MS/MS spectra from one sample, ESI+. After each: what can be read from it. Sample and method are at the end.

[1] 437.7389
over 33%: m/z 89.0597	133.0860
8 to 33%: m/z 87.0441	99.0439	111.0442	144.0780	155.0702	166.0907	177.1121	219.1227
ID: Small ions: 89.0597 C4H9O2+, 87.0441 C4H7O2+. Retention 9.6 min.

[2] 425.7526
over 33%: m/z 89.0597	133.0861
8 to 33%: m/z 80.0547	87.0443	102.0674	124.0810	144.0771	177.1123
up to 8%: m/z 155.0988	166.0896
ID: Small ions: 89.0597 C4H9O2+, 87.0443 C4H7O2+. Retention 9.8 min.

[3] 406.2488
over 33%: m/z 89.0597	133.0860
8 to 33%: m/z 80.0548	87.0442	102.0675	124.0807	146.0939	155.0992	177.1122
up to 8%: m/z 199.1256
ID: Small ions: 89.0597 C4H9O2+, 87.0442 C4H7O2+. Retention 9.8 min.

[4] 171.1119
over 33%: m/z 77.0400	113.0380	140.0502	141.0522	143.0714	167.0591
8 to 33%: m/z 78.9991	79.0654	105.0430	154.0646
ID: Ion formula probably C8H15N2O2+. Some main peaks are unassigned, so the spectrum may be mixed. Retention 9.5 min.

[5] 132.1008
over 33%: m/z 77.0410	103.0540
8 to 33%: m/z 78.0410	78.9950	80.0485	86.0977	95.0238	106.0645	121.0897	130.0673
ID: Likely formula C6H13NO2 ([M+H]+, ion C6H14NO2+). Some main peaks are unassigned, so the spectrum may be mixed. Retention 9.2 min.

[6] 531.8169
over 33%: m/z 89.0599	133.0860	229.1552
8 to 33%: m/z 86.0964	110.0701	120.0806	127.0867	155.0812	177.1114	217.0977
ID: Small ions: 89.0599 C4H9O2+, 86.0964 C5H12N+. Retention 9.9 min.

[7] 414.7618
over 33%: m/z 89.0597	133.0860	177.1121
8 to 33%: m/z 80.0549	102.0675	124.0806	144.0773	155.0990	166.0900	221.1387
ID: Small ions: 89.0597 C4H9O2+. Retention 9.8 min.

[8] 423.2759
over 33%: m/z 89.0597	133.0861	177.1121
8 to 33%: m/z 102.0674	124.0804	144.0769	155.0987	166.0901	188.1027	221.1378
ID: Small ions: 89.0597 C4H9O2+. Retention 9.8 min.

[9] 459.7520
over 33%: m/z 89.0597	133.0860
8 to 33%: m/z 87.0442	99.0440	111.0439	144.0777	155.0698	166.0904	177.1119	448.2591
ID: Small ions: 89.0597 C4H9O2+, 87.0442 C4H7O2+. Retention 9.9 min.

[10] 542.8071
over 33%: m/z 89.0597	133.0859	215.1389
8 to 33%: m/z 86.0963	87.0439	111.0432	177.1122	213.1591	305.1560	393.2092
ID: Small ions: 89.0597 C4H9O2+, 87.0439 C4H7O2+, 86.0963 C5H12N+. Retention 9.9 min.

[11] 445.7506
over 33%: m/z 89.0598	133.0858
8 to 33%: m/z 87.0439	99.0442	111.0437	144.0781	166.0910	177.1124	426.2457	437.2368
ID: Small ions: 89.0598 C4H9O2+, 87.0439 C4H7O2+. Retention 9.7 min.

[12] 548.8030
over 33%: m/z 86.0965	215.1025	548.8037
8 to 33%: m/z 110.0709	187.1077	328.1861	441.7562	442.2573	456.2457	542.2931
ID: Small ions: 86.0965 C5H12N+. Retention 9.4 min.

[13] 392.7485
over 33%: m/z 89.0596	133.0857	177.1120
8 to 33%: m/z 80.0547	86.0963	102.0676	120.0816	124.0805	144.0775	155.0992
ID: Small ions: 89.0596 C4H9O2+, 86.0963 C5H12N+. Retention 9.6 min.

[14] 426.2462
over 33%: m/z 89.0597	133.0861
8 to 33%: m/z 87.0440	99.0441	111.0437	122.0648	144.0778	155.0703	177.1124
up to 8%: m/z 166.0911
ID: Small ions: 89.0597 C4H9O2+, 87.0440 C4H7O2+. Candidate ion formulas, none certain: C22H36NO7+ (85% of fragment height). Retention 9.6 min.

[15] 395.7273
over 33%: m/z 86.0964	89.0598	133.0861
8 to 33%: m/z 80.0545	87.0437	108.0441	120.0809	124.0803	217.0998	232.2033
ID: Small ions: 120.0809 C8H10N+, 89.0598 C4H9O2+, 87.0437 C4H7O2+, 86.0964 C5H12N+. Retention 9.6 min.

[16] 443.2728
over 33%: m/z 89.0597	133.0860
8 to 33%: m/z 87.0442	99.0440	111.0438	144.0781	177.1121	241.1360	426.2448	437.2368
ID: Neutral losses: NH3 to 426.2448. Small ions: 89.0597 C4H9O2+, 87.0442 C4H7O2+. Retention 9.6 min.

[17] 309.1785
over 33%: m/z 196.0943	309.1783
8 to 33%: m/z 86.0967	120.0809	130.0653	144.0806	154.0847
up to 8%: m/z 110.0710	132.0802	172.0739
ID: Small ions: 130.0653 C9H8N+, 120.0809 C8H10N+, 86.0967 C5H12N+. Retention 9.3 min.

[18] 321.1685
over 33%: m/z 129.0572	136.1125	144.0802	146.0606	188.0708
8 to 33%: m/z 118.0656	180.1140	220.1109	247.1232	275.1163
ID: Small ions: 136.1125 C9H14N+, 118.0656 C8H8N+. Retention 9.5 min.

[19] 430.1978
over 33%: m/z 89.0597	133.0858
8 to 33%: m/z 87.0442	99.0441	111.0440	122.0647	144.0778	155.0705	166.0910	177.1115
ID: Small ions: 89.0597 C4H9O2+, 87.0442 C4H7O2+. Candidate ion formulas, none certain: C20H33NO7P+ (89% of fragment height). Retention 9.6 min.

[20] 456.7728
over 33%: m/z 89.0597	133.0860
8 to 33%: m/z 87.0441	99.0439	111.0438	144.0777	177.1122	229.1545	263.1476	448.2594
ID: Small ions: 89.0597 C4H9O2+, 87.0441 C4H7O2+. Retention 9.9 min.

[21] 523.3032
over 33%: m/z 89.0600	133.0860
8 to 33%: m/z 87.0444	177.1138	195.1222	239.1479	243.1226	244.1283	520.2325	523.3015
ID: Small ions: 89.0600 C4H9O2+, 87.0444 C4H7O2+. Retention 9.8 min.

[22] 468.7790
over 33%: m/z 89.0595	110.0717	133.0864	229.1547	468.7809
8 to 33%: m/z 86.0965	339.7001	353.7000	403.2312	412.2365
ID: Small ions: 89.0595 C4H9O2+, 86.0965 C5H12N+. Retention 9.6 min.

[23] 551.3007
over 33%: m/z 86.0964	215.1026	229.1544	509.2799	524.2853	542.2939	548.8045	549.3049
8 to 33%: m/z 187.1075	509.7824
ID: Small ions: 86.0964 C5H12N+. Retention 9.3 min.

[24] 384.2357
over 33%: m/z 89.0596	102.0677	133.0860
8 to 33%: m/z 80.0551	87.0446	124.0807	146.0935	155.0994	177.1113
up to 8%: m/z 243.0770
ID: Small ions: 89.0596 C4H9O2+, 87.0446 C4H7O2+. Candidate ion formulas, none certain: C20H34NO6+ (58% of fragment height). Retention 9.6 min.

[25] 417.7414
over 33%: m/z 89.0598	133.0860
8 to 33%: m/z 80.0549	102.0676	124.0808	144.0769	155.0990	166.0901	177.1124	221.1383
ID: Small ions: 89.0598 C4H9O2+. Retention 9.8 min.

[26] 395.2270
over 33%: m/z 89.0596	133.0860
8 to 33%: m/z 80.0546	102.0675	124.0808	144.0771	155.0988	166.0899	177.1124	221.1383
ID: Probably not a sample metabolite as such: magnesium adduct ion, MgC18H33N3O5+. Retention 9.4 min.

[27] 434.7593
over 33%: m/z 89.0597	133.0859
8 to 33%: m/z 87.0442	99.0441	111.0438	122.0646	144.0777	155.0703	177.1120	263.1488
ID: Small ions: 89.0597 C4H9O2+, 87.0442 C4H7O2+. Retention 9.5 min.

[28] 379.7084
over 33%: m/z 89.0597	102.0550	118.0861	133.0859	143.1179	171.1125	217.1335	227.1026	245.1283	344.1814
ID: Small ions: 118.0861 C5H12NO2+, 102.0550 C4H8NO2+, 89.0597 C4H9O2+. Retention 9.4 min.

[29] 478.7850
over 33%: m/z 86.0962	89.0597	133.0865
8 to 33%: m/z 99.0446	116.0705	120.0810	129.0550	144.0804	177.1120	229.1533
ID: Small ions: 120.0810 C8H10N+, 116.0705 C5H10NO2+, 89.0597 C4H9O2+, 86.0962 C5H12N+. Retention 9.8 min.

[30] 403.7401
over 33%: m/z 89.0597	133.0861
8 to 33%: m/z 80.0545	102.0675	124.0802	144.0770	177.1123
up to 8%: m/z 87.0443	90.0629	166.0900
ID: Small ions: 89.0597 C4H9O2+, 87.0443 C4H7O2+. Retention 9.5 min.

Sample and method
Source: Xenorhabdus eapokensis
Instrument: impact
Preparation in this study: Culture with XAD-16 resin extracted with n-butanol, dried, taken up in methanol, 1:10 dilution; UltiMate 3000 UPLC with Impact II qTOF, positive ESI, MeCN/0.1% formic acid gradient, MS/MS.
Study design: Crude butanol extract of Xenorhabdus eapokensis grown with Amberlite XAD-16 resin, screened by LC-MS/MS for tilivalline and analogs. The single run is analysed in a GNPS molecular network.
Sample metadata: extract: n-butanol extract of XAD-16 resin; material: bacterial culture extract; method: UPLC-ESI-qTOF Impact II, positive mode
Study: Xenorhabdus eapokensis
